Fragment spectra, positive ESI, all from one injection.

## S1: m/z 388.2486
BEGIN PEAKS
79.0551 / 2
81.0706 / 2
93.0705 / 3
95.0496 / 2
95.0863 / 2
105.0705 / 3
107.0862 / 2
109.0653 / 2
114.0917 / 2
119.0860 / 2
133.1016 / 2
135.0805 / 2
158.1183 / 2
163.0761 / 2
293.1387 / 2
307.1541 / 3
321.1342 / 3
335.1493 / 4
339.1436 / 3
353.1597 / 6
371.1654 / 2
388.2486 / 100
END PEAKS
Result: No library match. Formula: undetermined. Small ions: 158.1183 C8H16NO2+, 135.0805 C9H11O+, 119.0860 C9H11+, 114.0917 C6H12NO+, 109.0653 C7H9O+, 107.0862 C8H11+, 105.0705 C8H9+, 95.0863 C7H11+, 95.0496 C6H7O+, 93.0705 C7H9+, 81.0706 C6H9+. RT 330 s.

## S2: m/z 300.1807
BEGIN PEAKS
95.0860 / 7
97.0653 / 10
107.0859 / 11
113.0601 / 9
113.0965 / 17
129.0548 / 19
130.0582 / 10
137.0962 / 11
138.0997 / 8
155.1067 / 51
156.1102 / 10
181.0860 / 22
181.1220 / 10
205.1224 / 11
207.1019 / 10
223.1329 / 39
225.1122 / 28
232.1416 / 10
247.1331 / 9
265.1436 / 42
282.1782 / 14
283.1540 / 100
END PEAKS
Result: Ion C15H26NO5+, likely [M+NH4]+ of C15H22O5; structure open. RT 390 s.
Fragment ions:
- m/z 95.0860 C7H11+
- m/z 97.0653 C6H9O+
- m/z 107.0859 C8H11+ (C7H15NO5 lost)
- m/z 113.0601 C6H9O2+ (C9H17NO3 lost)
- m/z 113.0965 C7H13O+ (C8H13NO4 lost)
- m/z 129.0548 C6H9O3+ (C9H17NO2 lost)
- m/z 137.0962 C9H13O+ (C6H13NO4 lost)
- m/z 155.1067 C9H15O2+ (C6H11NO3 lost)
- m/z 181.0860 C10H13O3+ (C5H13NO2 lost)
- m/z 181.1220 C11H17O2+ (C4H9NO3 lost)
- m/z 205.1224 C13H17O2+ (C2H9NO3 lost)
- m/z 207.1019 C12H15O3+ (C3H11NO2 lost)
- m/z 223.1329 C13H19O3+ (C2H7NO2 lost)
- m/z 225.1122 C12H17O4+ (C3H9NO lost)
- m/z 247.1331 C15H19O3+ (2 H2O + NH3 lost)
- m/z 265.1436 C15H21O4+ (H2O + NH3 lost)

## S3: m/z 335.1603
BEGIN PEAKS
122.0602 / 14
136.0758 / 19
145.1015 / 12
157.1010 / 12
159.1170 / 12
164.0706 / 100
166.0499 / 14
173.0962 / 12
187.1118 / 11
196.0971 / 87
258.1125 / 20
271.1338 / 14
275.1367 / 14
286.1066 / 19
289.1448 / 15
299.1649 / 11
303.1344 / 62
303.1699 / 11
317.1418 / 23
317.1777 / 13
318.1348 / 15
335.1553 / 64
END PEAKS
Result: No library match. Formula: undetermined. Neutral losses: NH3 to 318.1348, CH4O to 303.1344. Small ions: 159.1170 C12H15+, 136.0758 C8H10NO+, 122.0602 C7H8NO+. RT 329 s.

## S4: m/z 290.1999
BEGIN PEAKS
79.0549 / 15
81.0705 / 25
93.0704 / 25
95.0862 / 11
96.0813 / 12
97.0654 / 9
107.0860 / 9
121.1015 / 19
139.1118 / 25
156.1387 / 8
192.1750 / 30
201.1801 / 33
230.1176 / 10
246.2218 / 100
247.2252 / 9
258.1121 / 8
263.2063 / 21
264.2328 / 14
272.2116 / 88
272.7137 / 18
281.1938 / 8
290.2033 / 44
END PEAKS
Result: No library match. Formula: undetermined. Small ions: 156.1387 C9H18NO+, 139.1118 C9H15O+, 97.0654 C6H9O+, 96.0813 C6H10N+, 95.0862 C7H11+, 81.0705 C6H9+, 79.0549 C6H7+. RT 403 s.

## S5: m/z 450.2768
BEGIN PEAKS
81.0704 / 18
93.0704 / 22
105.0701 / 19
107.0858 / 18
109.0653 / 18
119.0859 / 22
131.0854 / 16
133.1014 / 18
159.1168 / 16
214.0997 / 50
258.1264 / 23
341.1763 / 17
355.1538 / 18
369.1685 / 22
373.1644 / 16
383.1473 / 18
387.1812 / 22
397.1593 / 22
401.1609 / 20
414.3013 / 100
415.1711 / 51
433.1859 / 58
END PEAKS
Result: Ion formula probably C26H41ClNO3+. RT 396 s.
Fragment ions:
- m/z 81.0704 C6H9+
- m/z 93.0704 C7H9+
- m/z 105.0701 C8H9+
- m/z 107.0858 C8H11+
- m/z 109.0653 C7H9O+
- m/z 119.0859 C9H11+
- m/z 131.0854 C10H11+
- m/z 159.1168 C12H15+
- m/z 214.0997 C11H17ClNO+
- m/z 258.1264 C13H21ClNO2+ (C13H20O lost)
- m/z 341.1763 C18H28ClNO3+•
- m/z 414.3013 C26H40NO3+ (HCl lost)
Candidates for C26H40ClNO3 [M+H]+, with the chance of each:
- CC(C)C(NCl)C(=O)OC(C)C1CCC2C3CCC4=CC(=O)CCC4(C)C3CCC12C (0.15)
- CC(=O)C1CCC2C3CCC4=CC(OC(=O)C(NCl)C(C)C)CCC4(C)C3CCC12C (0.12)
- malyngamide M, CCCCCCCC(CC=CCCC(=O)N(C)CC(=CCl)c1cccc(C)c1O)OC (0.07)
- something else (0.66)

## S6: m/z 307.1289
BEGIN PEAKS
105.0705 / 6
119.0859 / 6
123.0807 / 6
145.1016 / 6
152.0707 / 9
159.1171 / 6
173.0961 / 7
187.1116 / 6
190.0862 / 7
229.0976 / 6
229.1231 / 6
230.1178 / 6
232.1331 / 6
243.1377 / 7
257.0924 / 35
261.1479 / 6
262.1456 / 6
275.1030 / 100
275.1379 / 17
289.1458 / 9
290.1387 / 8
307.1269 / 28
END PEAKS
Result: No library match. Ranked ion formulas (unconfirmed): C15H19N2O5+ (57% of fragment height). Neutral losses: CH4O to 275.1030. Small ions: 159.1171 C12H15+, 123.0807 C8H11O+, 119.0859 C9H11+, 105.0705 C8H9+. RT 336 s.

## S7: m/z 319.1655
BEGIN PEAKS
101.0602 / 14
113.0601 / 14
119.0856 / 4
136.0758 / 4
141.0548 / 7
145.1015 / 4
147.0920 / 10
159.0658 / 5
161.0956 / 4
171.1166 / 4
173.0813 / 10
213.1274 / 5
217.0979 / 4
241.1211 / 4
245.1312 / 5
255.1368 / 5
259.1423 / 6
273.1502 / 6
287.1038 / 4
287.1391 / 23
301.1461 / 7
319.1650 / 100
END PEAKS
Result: Ion formula probably C17H23N2O4+. RT 331 s.
Fragment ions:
- m/z 101.0602 C5H9O2+
- m/z 113.0601 C6H9O2+
- m/z 119.0856 C9H11+
- m/z 136.0758 C8H10NO+ (C9H13NO3 lost)
- m/z 141.0548 C7H9O3+ (C10H14N2O lost)
- m/z 147.0920 C9H11N2+ (C8H12O4 lost)
- m/z 159.0658 C7H11O4+ (C10H12N2 lost)
- m/z 171.1166 C13H15+ (C4H8N2O4 lost)
- m/z 173.0813 C8H13O4+ (C9H10N2 lost)
- m/z 213.1274 C15H17O+ (C2H6N2O3 lost)
- m/z 217.0979 C12H13N2O2+ (C5H10O2 lost)
- m/z 287.1391 C16H19N2O3+ (CH4O lost)
- m/z 319.1650 precursor

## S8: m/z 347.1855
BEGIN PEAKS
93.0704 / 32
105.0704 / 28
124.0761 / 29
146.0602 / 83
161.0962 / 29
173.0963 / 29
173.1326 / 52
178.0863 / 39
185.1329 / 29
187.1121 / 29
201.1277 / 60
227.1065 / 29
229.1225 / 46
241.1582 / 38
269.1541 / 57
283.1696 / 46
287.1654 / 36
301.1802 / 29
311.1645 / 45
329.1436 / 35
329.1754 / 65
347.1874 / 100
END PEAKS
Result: Ion formula C20H27O5+; adduct and structure open. RT 406 s.
Fragment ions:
- m/z 93.0704 C7H9+
- m/z 105.0704 C8H9+
- m/z 161.0962 C11H13O+ (C9H14O4 lost)
- m/z 173.0963 C12H13O+ (C8H14O4 lost)
- m/z 173.1326 C13H17+ (C7H10O5 lost)
- m/z 185.1329 C14H17+ (C6H10O5 lost)
- m/z 187.1121 C13H15O+ (C7H12O4 lost)
- m/z 201.1277 C14H17O+ (C6H10O4 lost)
- m/z 229.1225 C15H17O2+ (C5H10O3 lost)
- m/z 269.1541 C18H21O2+ (C2H6O3 lost)
- m/z 283.1696 C19H23O2+ (CH2O2 + H2O lost)
- m/z 287.1654 C18H23O3+ (C2H4O2 lost)
- m/z 301.1802 C19H25O3+ (CH2O2 lost)
- m/z 311.1645 C20H23O3+ (2 H2O lost)
- m/z 329.1754 C20H25O4+ (H2O lost)
- m/z 347.1874 precursor

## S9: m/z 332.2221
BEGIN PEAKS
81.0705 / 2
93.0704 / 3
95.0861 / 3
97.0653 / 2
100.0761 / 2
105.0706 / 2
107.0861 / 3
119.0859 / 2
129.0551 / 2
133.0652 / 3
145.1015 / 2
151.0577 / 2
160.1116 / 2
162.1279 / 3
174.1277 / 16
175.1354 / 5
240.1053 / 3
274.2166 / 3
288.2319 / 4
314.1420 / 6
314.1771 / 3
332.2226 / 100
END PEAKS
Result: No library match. Formula: undetermined. Small ions: 162.1279 C11H16N+, 129.0551 C6H9O3+, 119.0859 C9H11+, 107.0861 C8H11+, 105.0706 C8H9+, 100.0761 C5H10NO+, 97.0653 C6H9O+, 95.0861 C7H11+, 93.0704 C7H9+, 81.0705 C6H9+. RT 355 s.

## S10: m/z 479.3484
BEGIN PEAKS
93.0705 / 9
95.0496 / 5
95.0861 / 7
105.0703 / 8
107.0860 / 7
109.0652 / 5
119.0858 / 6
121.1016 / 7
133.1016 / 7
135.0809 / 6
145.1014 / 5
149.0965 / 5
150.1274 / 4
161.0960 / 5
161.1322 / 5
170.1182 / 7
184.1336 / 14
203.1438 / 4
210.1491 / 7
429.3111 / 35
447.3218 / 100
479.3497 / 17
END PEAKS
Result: Ion C27H47N2O5+, likely [M+H]+ of C27H46N2O5; structure open. RT 410 s.

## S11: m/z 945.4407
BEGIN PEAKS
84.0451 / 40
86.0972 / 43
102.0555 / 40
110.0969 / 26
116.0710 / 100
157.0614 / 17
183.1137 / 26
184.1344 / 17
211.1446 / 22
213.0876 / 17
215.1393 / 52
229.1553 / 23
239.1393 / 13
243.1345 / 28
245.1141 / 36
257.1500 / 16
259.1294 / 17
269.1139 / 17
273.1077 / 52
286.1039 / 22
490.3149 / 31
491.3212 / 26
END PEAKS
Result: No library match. Formula: undetermined. Small ions: 157.0614 C6H9N2O3+, 116.0710 C5H10NO2+, 110.0969 C7H12N+, 102.0555 C4H8NO2+, 86.0972 C5H12N+, 84.0451 C4H6NO+. RT 422 s.

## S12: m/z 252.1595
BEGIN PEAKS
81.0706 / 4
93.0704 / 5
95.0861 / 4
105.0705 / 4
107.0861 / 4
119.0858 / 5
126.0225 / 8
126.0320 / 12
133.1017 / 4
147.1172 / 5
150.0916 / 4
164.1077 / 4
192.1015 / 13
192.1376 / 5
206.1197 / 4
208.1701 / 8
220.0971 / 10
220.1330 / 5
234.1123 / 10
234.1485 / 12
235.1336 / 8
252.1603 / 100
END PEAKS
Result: Ion formula C14H22NO3+; adduct and structure open. RT 328 s.
Fragment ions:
- m/z 81.0706 C6H9+ (C8H13NO3 lost)
- m/z 93.0704 C7H9+ (C7H13NO3 lost)
- m/z 95.0861 C7H11+ (C7H11NO3 lost)
- m/z 105.0705 C8H9+ (C6H13NO3 lost)
- m/z 107.0861 C8H11+ (C6H11NO3 lost)
- m/z 119.0858 C9H11+ (C5H11NO3 lost)
- m/z 126.0320 C6H6O3+•
- m/z 147.1172 C11H15+ (C3H7NO3 lost)
- m/z 150.0916 C9H12NO+ (C5H10O2 lost)
- m/z 164.1077 C10H14NO+ (C4H8O2 lost)
- m/z 208.1701 C13H22NO+ (CO2 lost)
- m/z 235.1336 C14H19O3+ (NH3 lost)
- m/z 252.1603 precursor

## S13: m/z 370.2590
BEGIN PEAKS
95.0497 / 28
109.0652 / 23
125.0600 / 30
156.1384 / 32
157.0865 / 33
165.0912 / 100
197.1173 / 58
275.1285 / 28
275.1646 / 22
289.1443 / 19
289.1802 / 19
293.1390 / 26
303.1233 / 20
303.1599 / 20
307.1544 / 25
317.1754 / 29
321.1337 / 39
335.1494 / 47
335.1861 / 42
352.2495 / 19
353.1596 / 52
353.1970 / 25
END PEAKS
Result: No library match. Formula: undetermined. Neutral losses: H2O to 352.2495. Small ions: 157.0865 C8H13O3+, 156.1384 C9H18NO+, 125.0600 C7H9O2+, 109.0652 C7H9O+, 95.0497 C6H7O+. RT 428 s.

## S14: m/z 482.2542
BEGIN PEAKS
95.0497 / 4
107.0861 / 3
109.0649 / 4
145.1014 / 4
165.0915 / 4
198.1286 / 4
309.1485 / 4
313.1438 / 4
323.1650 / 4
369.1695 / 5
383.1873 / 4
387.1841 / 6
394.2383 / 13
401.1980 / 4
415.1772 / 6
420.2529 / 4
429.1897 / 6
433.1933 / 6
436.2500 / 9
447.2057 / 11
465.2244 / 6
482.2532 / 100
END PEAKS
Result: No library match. Ranked ion formulas (unconfirmed): C28H36NO6+ (70% of fragment height). If C28H36NO6+: peaks explained: 436.2500 C27H34NO4+, 401.1980 C23H29O6+, 394.2383 C25H32NO3+, 383.1873 C23H27O5+, 323.1650 C21H23O3+, 313.1438 C19H21O4+, 198.1286 C14H16N+, 165.0915 C10H13O2+, 109.0649 C7H9O+, 107.0861 C8H11+, 95.0497 C6H7O+. Neutral losses: CH2O2 to 436.2500. RT 408 s.

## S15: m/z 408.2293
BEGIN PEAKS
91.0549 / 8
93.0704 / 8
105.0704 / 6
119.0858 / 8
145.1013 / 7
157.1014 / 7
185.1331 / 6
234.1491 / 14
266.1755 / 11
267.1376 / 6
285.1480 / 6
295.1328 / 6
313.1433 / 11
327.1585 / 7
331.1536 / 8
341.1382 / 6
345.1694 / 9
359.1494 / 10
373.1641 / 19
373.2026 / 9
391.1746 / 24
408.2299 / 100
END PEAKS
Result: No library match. Formula: undetermined. Small ions: 157.1014 C12H13+, 119.0858 C9H11+, 105.0704 C8H9+, 93.0704 C7H9+, 91.0549 C7H7+. RT 426 s.

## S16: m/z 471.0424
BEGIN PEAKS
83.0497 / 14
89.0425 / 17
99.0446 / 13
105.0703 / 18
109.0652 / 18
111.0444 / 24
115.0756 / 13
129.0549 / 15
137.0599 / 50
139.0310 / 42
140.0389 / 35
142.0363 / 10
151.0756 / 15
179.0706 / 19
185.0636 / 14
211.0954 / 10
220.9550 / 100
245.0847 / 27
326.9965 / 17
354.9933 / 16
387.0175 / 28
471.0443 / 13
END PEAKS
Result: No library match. Formula: undetermined. Small ions: 129.0549 C6H9O3+, 115.0756 C6H11O2+, 111.0444 C6H7O2+, 109.0652 C7H9O+, 105.0703 C8H9+, 99.0446 C5H7O2+, 83.0497 C5H7O+. RT 421 s.

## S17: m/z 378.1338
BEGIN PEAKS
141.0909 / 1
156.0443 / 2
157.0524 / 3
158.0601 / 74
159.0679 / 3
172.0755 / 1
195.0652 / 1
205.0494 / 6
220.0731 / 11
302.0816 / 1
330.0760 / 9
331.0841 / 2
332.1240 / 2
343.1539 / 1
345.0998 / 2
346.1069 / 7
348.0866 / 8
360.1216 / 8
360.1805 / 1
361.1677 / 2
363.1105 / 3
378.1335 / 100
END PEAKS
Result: Ion C22H20NO5+, likely [M+H]+ of C22H19NO5; structure open. RT 314 s.
Fragment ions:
- m/z 158.0601 C10H8NO+
- m/z 205.0494 C11H9O4+ (C11H11NO lost)
- m/z 220.0731 C12H12O4+•
- m/z 378.1335 precursor

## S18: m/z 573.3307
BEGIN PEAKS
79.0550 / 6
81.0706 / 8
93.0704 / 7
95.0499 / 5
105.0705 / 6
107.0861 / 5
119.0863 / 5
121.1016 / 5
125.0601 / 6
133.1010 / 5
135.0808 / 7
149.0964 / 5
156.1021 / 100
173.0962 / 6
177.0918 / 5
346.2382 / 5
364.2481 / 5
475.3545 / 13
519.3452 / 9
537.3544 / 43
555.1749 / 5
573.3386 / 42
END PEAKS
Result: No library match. Formula: undetermined. Neutral losses: H3PO4 to 475.3545. Small ions: 156.1021 C8H14NO2+, 149.0964 C10H13O+, 135.0808 C9H11O+, 125.0601 C7H9O2+, 105.0705 C8H9+, 95.0499 C6H7O+, 93.0704 C7H9+, 81.0706 C6H9+, 79.0550 C6H7+. RT 351 s.

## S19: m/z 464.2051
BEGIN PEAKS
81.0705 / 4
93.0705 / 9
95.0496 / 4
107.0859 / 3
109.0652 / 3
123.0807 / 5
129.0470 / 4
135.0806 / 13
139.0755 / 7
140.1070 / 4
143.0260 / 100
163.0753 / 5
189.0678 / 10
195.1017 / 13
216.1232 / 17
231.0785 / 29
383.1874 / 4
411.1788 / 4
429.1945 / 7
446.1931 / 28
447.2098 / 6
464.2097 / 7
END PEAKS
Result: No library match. Formula: undetermined. Small ions: 135.0806 C9H11O+, 123.0807 C8H11O+, 93.0705 C7H9+. RT 390 s.

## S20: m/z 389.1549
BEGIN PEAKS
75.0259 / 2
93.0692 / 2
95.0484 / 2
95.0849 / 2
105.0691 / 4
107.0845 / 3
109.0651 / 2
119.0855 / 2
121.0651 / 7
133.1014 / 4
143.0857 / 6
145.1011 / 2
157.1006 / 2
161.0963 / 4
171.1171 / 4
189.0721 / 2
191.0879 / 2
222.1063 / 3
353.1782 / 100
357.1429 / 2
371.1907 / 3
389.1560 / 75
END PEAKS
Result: Ion formula probably C22H27Cl2N2+. RT 359 s.
Fragment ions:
- m/z 143.0857 C11H11+
- m/z 171.1171 C13H15+
- m/z 353.1782 C22H26ClN2+ (HCl lost)
- m/z 389.1560 precursor
Candidates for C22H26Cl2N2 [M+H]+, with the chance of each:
- N,N'-bis(4-tert-butylphenyl)ethanediimidoyl dichloride, CC(C)(C)c1ccc(N=C(Cl)C(Cl)=Nc2ccc(C(C)(C)C)cc2)cc1 (0.37)
- N,N'-bis(4-butylphenyl)ethanediimidoyl dichloride, CCCCc1ccc(N=C(Cl)C(Cl)=Nc2ccc(CCCC)cc2)cc1 (0.07)
- N,N'-bis(2-tert-butylphenyl)ethanediimidoyl dichloride, CC(C)(C)c1ccccc1N=C(Cl)C(Cl)=Nc1ccccc1C(C)(C)C (0.07)
- something else (0.49)

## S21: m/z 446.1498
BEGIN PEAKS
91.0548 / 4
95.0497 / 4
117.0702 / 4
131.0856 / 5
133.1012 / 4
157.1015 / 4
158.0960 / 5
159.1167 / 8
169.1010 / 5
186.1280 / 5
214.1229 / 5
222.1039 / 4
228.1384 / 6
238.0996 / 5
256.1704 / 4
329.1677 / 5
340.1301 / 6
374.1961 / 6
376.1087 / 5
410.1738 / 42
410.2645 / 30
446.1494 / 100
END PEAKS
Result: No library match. Formula: undetermined. Neutral losses: HCl to 410.1738. Small ions: 157.1015 C12H13+, 131.0856 C10H11+, 117.0702 C9H9+, 95.0497 C6H7O+, 91.0548 C7H7+. RT 424 s.

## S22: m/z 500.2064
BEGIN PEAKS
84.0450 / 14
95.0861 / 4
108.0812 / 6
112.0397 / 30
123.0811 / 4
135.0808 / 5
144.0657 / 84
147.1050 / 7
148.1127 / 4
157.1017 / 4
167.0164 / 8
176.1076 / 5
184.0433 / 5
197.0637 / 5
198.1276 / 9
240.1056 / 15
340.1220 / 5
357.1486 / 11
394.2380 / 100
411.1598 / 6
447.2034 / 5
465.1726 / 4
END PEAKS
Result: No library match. Formula: undetermined. Small ions: 144.0657 C6H10NO3+, 112.0397 C5H6NO2+, 108.0812 C7H10N+, 84.0450 C4H6NO+. RT 343 s.

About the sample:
Source given for the study: environmental samples
Mass spectrometer: Q Exactive
Sample: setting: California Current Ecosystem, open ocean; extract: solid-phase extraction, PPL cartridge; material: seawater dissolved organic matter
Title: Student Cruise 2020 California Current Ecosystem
Keywords: DOM, Ocean, CCE
MassIVE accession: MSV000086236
